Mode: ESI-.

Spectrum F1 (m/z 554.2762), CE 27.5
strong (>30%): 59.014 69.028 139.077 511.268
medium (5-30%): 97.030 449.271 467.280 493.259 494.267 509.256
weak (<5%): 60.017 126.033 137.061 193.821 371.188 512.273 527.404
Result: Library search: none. No formula scored well. By mass alone: 139.077 C8H11O2-, 97.030 C5H5O2-, 59.014 C2H3O2-.

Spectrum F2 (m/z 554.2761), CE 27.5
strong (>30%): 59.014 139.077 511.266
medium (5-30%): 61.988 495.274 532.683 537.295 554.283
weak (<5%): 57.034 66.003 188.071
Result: Main product ions: 188.071 C11H10NO2-, 139.077 C8H11O2-, 59.014 C2H3O2-, 57.034 C3H5O-. Best ion formula, uncertain: C31H40NO8-. (p = 0.51).

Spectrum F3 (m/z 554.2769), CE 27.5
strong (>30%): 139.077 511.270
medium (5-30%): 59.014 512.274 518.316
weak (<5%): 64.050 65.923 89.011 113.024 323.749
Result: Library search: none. Formula candidates: C31H40NO8- 0.51. Top candidate: [M-H]- of C31H41NO8. By mass alone: 59.014 C2H3O2-.

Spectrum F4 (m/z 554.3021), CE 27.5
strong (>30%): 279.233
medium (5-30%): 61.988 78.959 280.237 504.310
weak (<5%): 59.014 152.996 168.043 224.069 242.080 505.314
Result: Probably LPC 18:2, C26H50NO7P, as [M+Cl]-. (p = 0.71).

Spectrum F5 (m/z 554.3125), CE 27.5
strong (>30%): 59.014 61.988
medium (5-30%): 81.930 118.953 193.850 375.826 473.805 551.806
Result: Best ion formula, uncertain: C32H44NO7-. (p = 0.73).

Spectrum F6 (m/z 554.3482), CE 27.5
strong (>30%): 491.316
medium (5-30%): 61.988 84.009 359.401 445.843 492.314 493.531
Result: Best ion formula, uncertain: C33H48NO6-.

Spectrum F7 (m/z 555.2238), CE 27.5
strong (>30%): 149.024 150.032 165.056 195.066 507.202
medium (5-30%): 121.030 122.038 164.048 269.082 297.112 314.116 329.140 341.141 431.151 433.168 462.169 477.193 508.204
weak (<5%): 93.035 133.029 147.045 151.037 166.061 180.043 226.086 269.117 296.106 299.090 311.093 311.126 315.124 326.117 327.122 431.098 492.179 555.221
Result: Tentatively COc1cc(C(O)C(CO)Oc2ccc(C3Oc4c(OC)cc(CCCO)cc4C3CO)cc2OC)ccc1O or a related isomer (C30H36O10, [M-H]-). (p = 0.52).
Ranked candidates for C30H36O10 [M-H]-: 0.33 COc1cc(C(O)C(CO)Oc2ccc(C3Oc4c(OC)cc(CCCO)cc4C3CO)cc2OC)ccc1O; 0.09 COc1cc(CC2COC(c3ccc(OC(CO)C(O)c4ccc(O)c(OC)c4)c(OC)c3)C2CO)ccc1O; 0.04 COc1cc(C(O)C(CO)Oc2ccc(C3c4cc(O)c(OC)cc4CC(CO)C3CO)cc2OC)ccc1O; 0.54 not listed

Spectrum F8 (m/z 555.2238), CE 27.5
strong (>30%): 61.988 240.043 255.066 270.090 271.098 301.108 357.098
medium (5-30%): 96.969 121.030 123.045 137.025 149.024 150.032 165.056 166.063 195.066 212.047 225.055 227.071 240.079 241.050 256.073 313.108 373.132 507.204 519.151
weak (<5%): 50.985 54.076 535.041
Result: Best ion formula, uncertain: C30H35O10-. (p = 0.83).

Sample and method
Species named by the depositors: Schisandra chinensis
Acquired on: Q Exactive
Study: Reference metabolome of Schisandra chinensis, several tissues, redundant spectra removed
